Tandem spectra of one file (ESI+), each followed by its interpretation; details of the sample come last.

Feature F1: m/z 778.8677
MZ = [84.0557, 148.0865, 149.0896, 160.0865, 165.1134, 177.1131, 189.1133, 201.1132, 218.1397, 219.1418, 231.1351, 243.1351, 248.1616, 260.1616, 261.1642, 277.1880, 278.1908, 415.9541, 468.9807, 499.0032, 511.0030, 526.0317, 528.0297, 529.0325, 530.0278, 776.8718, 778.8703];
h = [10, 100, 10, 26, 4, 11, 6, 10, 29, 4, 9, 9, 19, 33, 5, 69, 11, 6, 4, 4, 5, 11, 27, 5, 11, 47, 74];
Small ions: 160.0865 C9H10N3+, 148.0865 C8H10N3+. Formula: undetermined. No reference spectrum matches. Retention 6.6 min.

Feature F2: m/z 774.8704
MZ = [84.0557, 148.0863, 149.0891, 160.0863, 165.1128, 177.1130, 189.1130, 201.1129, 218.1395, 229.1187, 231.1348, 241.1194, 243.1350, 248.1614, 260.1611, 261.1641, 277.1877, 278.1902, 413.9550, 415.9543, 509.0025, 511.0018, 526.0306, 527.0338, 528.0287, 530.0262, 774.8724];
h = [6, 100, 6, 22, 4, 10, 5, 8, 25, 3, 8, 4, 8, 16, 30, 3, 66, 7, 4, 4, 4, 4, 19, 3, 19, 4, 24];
Small ions: 160.0863 C9H10N3+, 148.0863 C8H10N3+, 84.0557 C3H6N3+. Formula: undetermined. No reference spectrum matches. Retention 6.6 min.

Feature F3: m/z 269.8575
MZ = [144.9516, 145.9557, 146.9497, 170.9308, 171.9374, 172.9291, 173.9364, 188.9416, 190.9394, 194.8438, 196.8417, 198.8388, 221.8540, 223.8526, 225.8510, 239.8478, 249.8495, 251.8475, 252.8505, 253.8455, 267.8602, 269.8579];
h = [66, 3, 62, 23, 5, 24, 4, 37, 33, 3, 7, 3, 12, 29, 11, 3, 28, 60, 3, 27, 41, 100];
Reads as inorganic or metal-containing ion. (p = 0.80). Retention 6.6 min.

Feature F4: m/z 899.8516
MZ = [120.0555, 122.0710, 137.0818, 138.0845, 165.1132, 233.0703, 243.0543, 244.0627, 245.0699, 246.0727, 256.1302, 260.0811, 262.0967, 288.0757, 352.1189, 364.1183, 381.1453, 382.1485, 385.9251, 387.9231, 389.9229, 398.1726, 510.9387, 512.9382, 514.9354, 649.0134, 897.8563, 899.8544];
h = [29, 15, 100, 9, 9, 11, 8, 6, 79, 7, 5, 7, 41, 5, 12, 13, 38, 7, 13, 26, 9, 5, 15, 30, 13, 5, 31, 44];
Small ions: 122.0710 C6H8N3+, 120.0555 C6H6N3+. Formula: undetermined. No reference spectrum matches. Retention 6.6 min.

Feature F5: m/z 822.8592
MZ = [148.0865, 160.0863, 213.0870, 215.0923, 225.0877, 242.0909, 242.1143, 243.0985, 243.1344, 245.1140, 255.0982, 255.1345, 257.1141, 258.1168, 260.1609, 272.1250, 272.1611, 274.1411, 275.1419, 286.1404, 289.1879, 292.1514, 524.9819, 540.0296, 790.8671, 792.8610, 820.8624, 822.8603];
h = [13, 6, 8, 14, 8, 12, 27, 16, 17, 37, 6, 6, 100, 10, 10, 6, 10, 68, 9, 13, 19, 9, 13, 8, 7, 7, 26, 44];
Small ions: 160.0863 C9H10N3+, 148.0865 C8H10N3+. Formula: undetermined. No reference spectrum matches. Retention 6.6 min.

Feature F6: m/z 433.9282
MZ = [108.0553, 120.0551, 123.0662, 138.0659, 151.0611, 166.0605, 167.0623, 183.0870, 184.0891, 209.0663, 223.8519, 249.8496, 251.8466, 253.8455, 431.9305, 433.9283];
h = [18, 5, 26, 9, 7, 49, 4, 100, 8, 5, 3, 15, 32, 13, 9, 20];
Small ions: 138.0659 C6H8N3O+, 108.0553 C5H6N3+. Formula: undetermined. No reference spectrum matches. Retention 6.7 min.

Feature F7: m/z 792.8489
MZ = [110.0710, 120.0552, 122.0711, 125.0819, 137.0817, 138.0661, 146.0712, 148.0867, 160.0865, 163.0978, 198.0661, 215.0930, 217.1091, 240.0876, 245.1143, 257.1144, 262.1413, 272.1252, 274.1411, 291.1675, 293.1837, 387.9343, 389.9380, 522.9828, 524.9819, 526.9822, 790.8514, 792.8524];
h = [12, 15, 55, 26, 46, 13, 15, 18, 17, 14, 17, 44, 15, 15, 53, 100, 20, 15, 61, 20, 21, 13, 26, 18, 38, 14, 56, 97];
Small ions: 160.0865 C9H10N3+, 148.0867 C8H10N3+, 146.0712 C8H8N3+, 138.0661 C6H8N3O+, 125.0819 C5H9N4+, 122.0711 C6H8N3+, 120.0552 C6H6N3+, 110.0710 C5H8N3+. Formula: undetermined. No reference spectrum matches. Retention 6.5 min.

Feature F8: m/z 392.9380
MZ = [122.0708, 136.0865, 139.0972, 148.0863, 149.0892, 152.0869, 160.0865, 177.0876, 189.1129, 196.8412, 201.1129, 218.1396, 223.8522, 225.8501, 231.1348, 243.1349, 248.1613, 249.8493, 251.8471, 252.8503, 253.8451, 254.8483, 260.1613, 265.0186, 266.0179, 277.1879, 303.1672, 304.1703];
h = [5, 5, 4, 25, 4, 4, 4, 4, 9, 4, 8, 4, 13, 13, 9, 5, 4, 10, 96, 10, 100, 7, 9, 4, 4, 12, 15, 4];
Small ions: 148.0863 C8H10N3+, 136.0865 C7H10N3+. Formula: undetermined. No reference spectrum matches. Retention 6.7 min.

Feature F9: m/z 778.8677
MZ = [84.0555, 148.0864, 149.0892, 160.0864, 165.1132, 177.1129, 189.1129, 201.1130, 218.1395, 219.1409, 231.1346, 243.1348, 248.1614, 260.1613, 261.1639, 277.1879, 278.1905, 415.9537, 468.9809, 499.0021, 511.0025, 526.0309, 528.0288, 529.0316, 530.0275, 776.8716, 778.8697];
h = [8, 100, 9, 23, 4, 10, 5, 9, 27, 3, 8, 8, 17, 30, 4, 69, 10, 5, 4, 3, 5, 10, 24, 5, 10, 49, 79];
Small ions: 160.0864 C9H10N3+, 148.0864 C8H10N3+, 84.0555 C3H6N3+. Formula: undetermined. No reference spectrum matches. Retention 6.6 min.

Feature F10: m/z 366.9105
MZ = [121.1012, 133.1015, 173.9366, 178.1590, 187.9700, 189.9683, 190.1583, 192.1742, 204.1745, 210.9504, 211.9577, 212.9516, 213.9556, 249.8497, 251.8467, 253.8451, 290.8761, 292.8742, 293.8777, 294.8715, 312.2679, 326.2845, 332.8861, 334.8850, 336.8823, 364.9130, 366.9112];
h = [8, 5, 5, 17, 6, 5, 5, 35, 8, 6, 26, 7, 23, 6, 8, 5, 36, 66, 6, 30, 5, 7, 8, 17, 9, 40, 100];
Reads as inorganic or metal-containing ion. (p = 0.80). Retention 6.7 min.

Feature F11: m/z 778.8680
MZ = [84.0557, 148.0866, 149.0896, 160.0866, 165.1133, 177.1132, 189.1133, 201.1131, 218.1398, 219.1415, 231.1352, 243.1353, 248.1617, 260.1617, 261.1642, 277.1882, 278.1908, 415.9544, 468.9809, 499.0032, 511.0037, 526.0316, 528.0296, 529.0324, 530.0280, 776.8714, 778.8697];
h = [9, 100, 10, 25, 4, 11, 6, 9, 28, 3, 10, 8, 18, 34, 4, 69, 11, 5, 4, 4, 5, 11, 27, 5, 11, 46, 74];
Small ions: 160.0866 C9H10N3+, 148.0866 C8H10N3+. Formula: undetermined. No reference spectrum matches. Retention 6.6 min.

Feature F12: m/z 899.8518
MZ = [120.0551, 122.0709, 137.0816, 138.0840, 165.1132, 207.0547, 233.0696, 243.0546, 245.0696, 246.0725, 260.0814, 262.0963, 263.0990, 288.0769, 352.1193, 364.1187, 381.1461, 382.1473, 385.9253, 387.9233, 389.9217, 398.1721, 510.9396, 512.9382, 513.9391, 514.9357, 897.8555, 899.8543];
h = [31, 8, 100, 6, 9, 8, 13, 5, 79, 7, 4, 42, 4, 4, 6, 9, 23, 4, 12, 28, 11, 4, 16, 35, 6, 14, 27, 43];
Small ions: 122.0709 C6H8N3+, 120.0551 C6H6N3+. Formula: undetermined. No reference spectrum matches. Retention 6.6 min.

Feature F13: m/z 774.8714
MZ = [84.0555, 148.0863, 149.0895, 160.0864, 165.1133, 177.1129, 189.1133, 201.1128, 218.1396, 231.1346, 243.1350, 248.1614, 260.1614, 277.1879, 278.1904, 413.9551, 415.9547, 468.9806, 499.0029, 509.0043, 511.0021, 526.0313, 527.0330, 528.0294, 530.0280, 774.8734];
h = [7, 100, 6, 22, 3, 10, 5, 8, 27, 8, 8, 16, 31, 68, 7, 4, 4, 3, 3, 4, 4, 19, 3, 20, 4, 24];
Small ions: 160.0864 C9H10N3+, 148.0863 C8H10N3+, 84.0555 C3H6N3+. Formula: undetermined. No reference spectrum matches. Retention 6.6 min.

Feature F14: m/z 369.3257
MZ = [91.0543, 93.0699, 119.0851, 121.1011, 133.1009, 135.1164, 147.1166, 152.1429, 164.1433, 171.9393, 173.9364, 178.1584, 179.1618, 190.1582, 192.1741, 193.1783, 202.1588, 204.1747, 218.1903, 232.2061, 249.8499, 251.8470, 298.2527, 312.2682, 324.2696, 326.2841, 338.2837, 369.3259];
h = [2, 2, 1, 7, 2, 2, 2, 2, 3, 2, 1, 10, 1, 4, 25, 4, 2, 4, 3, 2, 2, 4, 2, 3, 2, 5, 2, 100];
Ion C25H41N2+, likely [M+H]+ of C25H40N2; structure open. (p = 0.75). Retention 6.6 min.
Peak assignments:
  91.0543 C7H7+
  93.0699 C7H9+
  119.0851 C9H11+
  121.1011 C9H13+
  133.1009 C10H13+
  135.1164 C10H15+
  147.1166 C11H15+
  152.1429 C10H18N+
  164.1433 C11H18N+
  178.1584 C12H20N+
  190.1582 C13H20N+
  192.1741 C13H22N+
  202.1588 C14H20N+
  204.1747 C14H22N+
  218.1903 C15H24N+
  232.2061 C16H26N+
  298.2527 C21H32N+ (C4H9N lost)
  312.2682 C22H34N+ (C3H7N lost)
  324.2696 C23H34N+ (C2H7N lost)
  326.2841 C23H36N+ (C2H5N lost)
  338.2837 C24H36N+ (CH5N lost)
  369.3259 C25H41N2+ precursor
Possible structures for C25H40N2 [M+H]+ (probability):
  Haliclonadiamine, C1=CC2C(CC3CCCCC32)NCCCNC2CC3CCCCC3C2C=C1, p=0.13
  none of these, p=0.87

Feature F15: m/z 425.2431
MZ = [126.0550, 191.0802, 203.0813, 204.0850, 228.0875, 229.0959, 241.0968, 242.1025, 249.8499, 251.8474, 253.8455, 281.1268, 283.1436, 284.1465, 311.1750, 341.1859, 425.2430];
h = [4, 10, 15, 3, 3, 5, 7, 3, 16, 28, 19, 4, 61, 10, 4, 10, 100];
Ion C25H33N2O4+, likely [M+H]+ of C25H32N2O4; structure open. A better scan would help confirm this. (p = 0.89). Retention 6.7 min.
Peak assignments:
  126.0550 C6H8NO2+
  203.0813 C11H11N2O2+
  241.0968 C14H13N2O2+
  283.1436 C17H19N2O2+
  311.1750 C19H23N2O2+
  341.1859 C20H25N2O3+ (C5H8O lost)
  425.2430 C25H33N2O4+ precursor

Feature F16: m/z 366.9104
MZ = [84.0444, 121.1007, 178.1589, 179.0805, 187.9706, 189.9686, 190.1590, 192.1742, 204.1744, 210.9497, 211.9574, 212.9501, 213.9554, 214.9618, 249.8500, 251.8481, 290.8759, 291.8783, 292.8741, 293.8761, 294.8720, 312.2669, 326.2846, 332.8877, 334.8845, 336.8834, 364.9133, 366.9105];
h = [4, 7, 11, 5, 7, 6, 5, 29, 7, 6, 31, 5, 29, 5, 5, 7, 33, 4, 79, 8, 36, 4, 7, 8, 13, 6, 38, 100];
Reads as inorganic or metal-containing ion. (p = 0.80). Retention 6.7 min.

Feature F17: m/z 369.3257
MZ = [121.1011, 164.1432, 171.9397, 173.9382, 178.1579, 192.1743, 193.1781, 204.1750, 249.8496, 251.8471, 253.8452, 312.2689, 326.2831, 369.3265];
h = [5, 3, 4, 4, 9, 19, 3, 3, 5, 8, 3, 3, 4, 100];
Ion C25H41N2+, likely [M+H]+ of C25H40N2; structure open. A better scan would help confirm this. (p = 0.86). Retention 6.6 min.
Peak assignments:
  121.1011 C9H13+
  164.1432 C11H18N+
  192.1743 C13H22N+
  204.1750 C14H22N+
  312.2689 C22H34N+ (C3H7N lost)
  326.2831 C23H36N+ (C2H5N lost)
  369.3265 C25H41N2+ precursor
Possible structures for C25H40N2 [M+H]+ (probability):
  Haliclonadiamine, C1=CC2C(CC3CCCCC32)NCCCNC2CC3CCCCC3C2C=C1, p=0.07
  1,4-bis(2-adamantyl)-1,4-diazepane, C1CN(C2C3CC4CC(C3)CC2C4)CCN(C2C3CC4CC(C3)CC2C4)C1, p=0.04
  1,3-bis(1-tricyclo[5.3.1.03,9]undecanyl)imidazolidine, C1CC2CC3CC(N4CCN(C56CC7CCCC(C5)C(C7)C6)C4)(C2)CC3C1, p=0.04
  none of these, p=0.85

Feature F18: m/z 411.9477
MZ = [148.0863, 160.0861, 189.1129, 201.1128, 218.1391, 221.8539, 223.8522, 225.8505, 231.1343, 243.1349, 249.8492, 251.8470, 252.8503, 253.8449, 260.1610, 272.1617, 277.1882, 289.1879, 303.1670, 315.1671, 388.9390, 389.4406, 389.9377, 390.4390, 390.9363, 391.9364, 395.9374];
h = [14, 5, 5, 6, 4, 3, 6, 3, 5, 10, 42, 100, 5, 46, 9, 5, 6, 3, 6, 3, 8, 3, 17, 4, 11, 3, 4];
Small ions: 160.0861 C9H10N3+, 148.0863 C8H10N3+. Formula: undetermined. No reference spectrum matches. Retention 6.7 min.

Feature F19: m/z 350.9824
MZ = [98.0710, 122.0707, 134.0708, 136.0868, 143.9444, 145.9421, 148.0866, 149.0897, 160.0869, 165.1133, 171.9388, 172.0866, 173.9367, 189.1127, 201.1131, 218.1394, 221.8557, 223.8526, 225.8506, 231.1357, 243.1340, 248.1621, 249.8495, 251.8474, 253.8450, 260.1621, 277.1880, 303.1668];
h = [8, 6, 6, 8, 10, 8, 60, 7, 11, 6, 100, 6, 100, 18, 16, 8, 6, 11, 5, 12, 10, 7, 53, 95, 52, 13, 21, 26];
Small ions: 148.0866 C8H10N3+, 136.0868 C7H10N3+, 134.0708 C7H8N3+, 122.0707 C6H8N3+, 98.0710 C4H8N3+. Formula: undetermined. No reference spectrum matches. Retention 6.7 min.

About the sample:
Organism or sample type: Agelas (sponge)
This injection: extract: dichloromethane-methanol (1:1); method: C18 reversed phase, positive ESI, Bruker ImpactII Qq-TOF; setting: Solomon Islands; material: frozen sponge tissue
Dataset: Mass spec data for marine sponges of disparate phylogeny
